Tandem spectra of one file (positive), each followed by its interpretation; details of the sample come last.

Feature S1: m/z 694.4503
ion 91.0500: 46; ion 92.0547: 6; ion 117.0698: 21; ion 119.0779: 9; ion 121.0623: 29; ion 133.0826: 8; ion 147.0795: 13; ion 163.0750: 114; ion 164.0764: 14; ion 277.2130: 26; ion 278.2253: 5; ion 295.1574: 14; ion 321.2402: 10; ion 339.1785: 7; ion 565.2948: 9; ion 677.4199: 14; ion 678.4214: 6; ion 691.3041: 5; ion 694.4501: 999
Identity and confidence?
Losses from the precursor: NH3 to 677.4199. By mass alone: 117.0698 C9H9+. Observed at 28.8 min.

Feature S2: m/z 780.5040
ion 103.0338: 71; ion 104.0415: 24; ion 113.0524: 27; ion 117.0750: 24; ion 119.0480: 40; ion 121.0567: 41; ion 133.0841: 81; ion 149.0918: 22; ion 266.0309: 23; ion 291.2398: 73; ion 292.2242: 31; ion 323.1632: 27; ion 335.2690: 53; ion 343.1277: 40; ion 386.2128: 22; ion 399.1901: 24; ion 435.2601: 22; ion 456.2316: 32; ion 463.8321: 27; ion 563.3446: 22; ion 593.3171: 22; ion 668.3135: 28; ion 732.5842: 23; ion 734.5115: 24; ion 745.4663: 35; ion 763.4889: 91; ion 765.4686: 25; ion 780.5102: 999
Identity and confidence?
Losses from the precursor: H2O + NH3 to 745.4663. Observed at 25.3 min.

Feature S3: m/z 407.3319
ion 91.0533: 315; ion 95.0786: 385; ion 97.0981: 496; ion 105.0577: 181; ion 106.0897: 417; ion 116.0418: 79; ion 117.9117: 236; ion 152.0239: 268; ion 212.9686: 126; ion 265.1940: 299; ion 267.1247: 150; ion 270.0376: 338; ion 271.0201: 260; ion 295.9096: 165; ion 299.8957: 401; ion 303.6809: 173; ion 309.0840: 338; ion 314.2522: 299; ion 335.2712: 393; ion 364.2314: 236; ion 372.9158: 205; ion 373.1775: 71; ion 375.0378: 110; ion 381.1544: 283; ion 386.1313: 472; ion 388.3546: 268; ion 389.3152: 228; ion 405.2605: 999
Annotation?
Tentative composition C22H47O6+. Another ion of the same compound would help confirm this. Much of the strong signal is not assigned to this ion. Observed at 27.3 min.

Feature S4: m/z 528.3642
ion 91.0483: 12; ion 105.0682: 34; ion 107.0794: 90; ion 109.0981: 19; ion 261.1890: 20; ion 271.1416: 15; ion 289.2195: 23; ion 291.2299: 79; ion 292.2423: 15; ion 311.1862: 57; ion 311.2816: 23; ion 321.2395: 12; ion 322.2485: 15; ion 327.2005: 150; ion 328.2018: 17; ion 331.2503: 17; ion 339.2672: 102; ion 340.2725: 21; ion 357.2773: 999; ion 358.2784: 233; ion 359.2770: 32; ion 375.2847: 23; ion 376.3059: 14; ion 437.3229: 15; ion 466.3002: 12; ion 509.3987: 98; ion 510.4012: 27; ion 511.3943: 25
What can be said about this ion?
Tentative composition C32H50NO5+. Observed at 27.7 min.
Peak formulas, by exact mass: 291.2299: C19H31O2+; 339.2672: C24H35O+; 357.2773: C24H37O2+

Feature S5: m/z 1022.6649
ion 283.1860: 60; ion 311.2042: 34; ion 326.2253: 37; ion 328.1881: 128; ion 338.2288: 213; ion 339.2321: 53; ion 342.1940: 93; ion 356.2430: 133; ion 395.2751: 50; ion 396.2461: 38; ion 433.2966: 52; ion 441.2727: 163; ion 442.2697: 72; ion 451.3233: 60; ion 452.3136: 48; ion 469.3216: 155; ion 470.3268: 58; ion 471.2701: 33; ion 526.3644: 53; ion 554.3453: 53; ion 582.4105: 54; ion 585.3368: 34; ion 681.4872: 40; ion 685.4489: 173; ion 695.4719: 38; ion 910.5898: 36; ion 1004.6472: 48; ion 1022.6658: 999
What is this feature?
[M+H]+ of C52H91N7O13; a weak lead is Surfactin B, CC(C)CCCCCCCCC1CC(=O)NC(CCC(=O)O)C(=O)NC(CC(C)C)C(=O)NC(CC(C)C)C(=O)NC(C(C)C)C(=O)NC(CC(=O)O)C(=O)NC(CC(C)C)C(=O)NC(CC(C)C)C(=O)O1 or something close to it. Observed at 30.0 min.
Structure candidates for C52H91N7O13 [M+H]+, most likely first: Surfactin B, CC(C)CCCCCCCCC1CC(=O)NC(CCC(=O)O)C(=O)NC(CC(C)C)C(=O)NC(CC(C)C)C(=O)NC(C(C)C)C(=O)NC(CC(=O)O)C(=O)NC(CC(C)C)C(=O)NC(CC(C)C)C(=O)O1 43%; Surfactin, CCCCCCCCCCCC1CC(=O)NC(CCC(=O)O)C(=O)NC(CC(C)C)C(=O)NC(CC(C)C)C(=O)NC(C(C)C)C(=O)NC(CC(=O)O)C(=O)NC(CC(C)C)C(=O)NC(CC(C)C)C(=O)O1 20%; none of these 37%

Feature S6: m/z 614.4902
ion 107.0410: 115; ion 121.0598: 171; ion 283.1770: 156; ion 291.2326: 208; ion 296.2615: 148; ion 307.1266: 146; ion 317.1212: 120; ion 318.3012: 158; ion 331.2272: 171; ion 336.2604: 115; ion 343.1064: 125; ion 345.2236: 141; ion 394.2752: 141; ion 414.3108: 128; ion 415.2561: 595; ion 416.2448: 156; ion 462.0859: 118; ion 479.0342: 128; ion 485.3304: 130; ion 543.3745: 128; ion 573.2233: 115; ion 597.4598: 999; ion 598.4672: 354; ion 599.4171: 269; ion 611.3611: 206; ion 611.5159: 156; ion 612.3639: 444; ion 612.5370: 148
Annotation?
Tentative composition C31H68NO10+. A better scan would help confirm this. Observed at 26.5 min.

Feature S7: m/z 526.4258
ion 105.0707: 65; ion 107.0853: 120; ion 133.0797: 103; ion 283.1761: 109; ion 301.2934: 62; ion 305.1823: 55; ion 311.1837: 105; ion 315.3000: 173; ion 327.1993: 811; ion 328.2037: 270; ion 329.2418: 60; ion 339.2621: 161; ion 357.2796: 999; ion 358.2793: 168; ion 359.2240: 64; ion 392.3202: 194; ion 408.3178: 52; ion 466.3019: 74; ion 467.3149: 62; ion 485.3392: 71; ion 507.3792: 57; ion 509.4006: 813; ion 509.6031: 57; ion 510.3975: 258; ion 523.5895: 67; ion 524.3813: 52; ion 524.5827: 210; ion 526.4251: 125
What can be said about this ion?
Tentative composition C27H60NO8+. A better scan would help confirm this. Observed at 27.7 min.

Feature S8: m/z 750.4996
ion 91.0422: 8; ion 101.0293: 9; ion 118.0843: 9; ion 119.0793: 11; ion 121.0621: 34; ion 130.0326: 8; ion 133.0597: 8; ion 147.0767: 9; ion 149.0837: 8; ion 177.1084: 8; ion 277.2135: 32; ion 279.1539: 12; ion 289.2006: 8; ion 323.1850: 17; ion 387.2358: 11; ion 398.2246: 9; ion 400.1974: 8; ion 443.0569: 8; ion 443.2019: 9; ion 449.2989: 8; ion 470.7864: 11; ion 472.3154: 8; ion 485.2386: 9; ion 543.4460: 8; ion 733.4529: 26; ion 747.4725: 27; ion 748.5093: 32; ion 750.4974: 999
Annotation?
By mass alone: 119.0793 C4H11N2O2+, 118.0843 C5H12NO2+. Observed at 25.9 min.

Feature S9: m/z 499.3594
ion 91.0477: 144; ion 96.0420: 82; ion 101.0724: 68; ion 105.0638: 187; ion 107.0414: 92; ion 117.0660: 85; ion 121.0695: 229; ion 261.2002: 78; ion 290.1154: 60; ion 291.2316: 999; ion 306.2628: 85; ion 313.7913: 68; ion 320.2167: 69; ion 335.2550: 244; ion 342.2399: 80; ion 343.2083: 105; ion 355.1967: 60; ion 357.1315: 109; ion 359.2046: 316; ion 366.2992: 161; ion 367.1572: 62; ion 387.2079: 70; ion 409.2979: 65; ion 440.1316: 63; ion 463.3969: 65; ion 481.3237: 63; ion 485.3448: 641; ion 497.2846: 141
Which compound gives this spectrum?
Tentative composition C28H51O7+. Another ion of the same compound would help confirm this. Observed at 27.0 min.
Peak formulas, by exact mass: 291.2316: C19H31O2+; 335.2550: C21H35O3+; 343.2083: C18H31O6+; 359.2046: C18H31O7+; 485.3448: C27H49O7+ (CH2 lost)

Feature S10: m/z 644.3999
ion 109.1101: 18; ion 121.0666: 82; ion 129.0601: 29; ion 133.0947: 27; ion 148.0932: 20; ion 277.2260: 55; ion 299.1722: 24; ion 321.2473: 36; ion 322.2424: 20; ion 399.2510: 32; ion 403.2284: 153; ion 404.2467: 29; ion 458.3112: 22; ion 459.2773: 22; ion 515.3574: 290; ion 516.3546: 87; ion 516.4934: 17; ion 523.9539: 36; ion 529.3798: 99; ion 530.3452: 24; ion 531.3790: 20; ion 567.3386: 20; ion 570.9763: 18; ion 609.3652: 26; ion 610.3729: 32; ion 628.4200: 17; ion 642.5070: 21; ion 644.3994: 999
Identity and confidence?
Losses from the precursor: C5H7NO3 to 515.3574. By mass alone: 133.0947 C5H13N2O2+. Observed at 24.3 min.

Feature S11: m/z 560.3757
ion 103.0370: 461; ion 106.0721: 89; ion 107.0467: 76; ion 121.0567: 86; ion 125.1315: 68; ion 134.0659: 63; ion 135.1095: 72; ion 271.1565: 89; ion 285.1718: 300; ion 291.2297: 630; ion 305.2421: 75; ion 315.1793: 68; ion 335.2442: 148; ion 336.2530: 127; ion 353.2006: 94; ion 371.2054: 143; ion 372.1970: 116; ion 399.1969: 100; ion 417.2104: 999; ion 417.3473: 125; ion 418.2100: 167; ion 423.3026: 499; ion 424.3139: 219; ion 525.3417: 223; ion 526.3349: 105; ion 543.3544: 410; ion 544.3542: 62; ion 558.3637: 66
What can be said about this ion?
By mass alone: 125.1315 C9H17+, 103.0370 C4H7O3+. Observed at 25.7 min.

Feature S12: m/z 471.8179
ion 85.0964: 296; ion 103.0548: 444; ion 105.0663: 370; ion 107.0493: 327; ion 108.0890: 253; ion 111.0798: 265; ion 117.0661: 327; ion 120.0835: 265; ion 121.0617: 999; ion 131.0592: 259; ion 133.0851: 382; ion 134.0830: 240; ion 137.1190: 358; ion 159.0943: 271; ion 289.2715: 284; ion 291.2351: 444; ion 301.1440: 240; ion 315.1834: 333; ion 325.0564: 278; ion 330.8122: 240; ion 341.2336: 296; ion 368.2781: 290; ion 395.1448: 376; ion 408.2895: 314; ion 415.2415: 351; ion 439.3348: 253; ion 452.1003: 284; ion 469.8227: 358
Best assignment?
No confident match or formula. Observed at 24.9 min.

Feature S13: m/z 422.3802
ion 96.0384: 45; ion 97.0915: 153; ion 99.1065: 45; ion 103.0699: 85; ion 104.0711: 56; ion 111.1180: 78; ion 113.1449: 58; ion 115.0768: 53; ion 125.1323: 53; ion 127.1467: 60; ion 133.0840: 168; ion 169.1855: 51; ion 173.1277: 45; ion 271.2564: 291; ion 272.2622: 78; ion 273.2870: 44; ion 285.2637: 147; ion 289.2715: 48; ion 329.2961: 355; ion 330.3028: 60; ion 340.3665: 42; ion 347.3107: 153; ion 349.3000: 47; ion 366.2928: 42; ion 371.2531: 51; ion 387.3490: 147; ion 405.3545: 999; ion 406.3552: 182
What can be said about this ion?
Losses from the precursor: NH3 to 405.3545. By mass alone: 127.1467 C9H19+, 125.1323 C9H17+, 111.1180 C8H15+, 104.0711 C4H10NO2+. Observed at 31.7 min.

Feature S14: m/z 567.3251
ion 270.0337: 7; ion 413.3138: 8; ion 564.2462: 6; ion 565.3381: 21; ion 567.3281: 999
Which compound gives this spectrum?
Tentative composition C29H52KO8+. Another ion of the same compound would help confirm this. Observed at 25.8 min.

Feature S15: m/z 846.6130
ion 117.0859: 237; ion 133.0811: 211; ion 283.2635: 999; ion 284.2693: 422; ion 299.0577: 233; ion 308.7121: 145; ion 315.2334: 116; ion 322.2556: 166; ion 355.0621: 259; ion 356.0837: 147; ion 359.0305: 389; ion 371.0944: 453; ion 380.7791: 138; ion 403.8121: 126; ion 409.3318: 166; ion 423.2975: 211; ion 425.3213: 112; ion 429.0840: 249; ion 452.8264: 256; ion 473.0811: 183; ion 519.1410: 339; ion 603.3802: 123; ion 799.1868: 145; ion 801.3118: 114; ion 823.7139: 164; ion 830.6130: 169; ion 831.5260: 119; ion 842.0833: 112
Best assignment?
Tentative composition C42H88NO15+. A better scan would help confirm this. Observed at 30.8 min.

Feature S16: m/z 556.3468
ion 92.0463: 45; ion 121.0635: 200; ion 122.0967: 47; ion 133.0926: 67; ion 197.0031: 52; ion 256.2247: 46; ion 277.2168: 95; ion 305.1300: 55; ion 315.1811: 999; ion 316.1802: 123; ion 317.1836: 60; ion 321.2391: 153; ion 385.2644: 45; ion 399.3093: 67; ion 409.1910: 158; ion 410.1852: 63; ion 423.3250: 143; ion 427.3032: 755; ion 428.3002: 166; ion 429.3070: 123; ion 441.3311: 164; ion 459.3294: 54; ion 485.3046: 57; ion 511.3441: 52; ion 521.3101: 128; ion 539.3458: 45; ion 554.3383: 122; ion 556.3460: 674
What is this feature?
Losses from the precursor: H2O + NH3 to 521.3101, C5H7NO3 to 427.3032. Observed at 24.4 min.

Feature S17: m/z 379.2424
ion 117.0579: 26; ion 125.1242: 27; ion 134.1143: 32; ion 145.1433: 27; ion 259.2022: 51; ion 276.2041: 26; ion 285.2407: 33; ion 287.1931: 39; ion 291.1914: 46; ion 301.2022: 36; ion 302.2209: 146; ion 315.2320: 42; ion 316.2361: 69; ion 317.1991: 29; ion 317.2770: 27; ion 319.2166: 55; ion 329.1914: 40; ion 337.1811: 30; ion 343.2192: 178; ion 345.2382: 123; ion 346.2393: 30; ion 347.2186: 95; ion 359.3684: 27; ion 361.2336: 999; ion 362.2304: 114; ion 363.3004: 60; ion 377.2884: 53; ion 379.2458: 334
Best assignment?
Losses from the precursor: 2 H2O to 343.2192. Tentative formulas, best first: C17H35N2O7+ 0.44. Observed at 30.5 min.

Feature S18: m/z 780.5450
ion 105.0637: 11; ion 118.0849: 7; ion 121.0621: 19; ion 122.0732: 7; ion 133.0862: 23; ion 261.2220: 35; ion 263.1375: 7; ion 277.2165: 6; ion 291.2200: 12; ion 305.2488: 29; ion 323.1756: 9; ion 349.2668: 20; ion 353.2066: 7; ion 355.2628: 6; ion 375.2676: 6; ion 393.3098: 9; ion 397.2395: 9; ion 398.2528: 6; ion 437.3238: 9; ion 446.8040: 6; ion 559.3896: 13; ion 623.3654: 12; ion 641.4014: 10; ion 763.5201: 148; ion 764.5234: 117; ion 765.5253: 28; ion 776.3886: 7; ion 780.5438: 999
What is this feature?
Likely formula C40H74O13 ([M+NH4]+, ion C40H78NO13+). Observed at 26.3 min.
Peak formulas, by exact mass: 133.0862: C6H13O3+; 261.2220: C18H29O+; 277.2165: C18H29O2+; 305.2488: C20H33O2+; 323.1756: C25H23+; 353.2066: C23H29O3+; 355.2628: C24H35O2+; 375.2676: C27H35O+; 393.3098: C28H41O+; 398.2528: C21H36NO6+; 623.3654: C30H55O13+; 641.4014: C31H61O13+; 763.5201: C40H75O13+ (NH3 lost); 780.5438: C40H78NO13+ precursor
Structure candidates for C40H74O13 [M+NH4]+, most likely first: CCCCCCCCCCc1ccc(OCCOCCOCCOCCOCCOCCOCCOCCOCCOCCOCCOCCO)cc1 (in silico) 14%; CCCCCCCCCc1cc(C)ccc1OCCOCCOCCOCCOCCOCCOCCOCCOCCOCCOCCOCCO 4%; none of these 82%

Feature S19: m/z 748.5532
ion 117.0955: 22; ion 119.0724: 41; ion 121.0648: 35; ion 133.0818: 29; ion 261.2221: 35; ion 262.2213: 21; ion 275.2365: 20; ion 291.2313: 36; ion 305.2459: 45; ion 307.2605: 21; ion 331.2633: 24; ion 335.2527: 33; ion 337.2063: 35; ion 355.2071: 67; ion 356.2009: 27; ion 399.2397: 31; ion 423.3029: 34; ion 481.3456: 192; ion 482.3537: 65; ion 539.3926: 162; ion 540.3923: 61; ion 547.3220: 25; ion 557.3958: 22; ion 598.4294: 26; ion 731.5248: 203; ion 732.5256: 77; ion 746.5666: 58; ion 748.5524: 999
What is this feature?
Losses from the precursor: NH3 to 731.5248. Observed at 30.5 min.

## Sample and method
Organism: Bacillus velezensis
Instrument: micrOTOF-Q II
Preparation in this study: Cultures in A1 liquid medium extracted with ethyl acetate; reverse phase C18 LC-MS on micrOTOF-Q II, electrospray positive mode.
Medium: A1 liquid medium
Insecticidal activity class: C
Extract: ethyl acetate
Material: bacterial culture extract
Method: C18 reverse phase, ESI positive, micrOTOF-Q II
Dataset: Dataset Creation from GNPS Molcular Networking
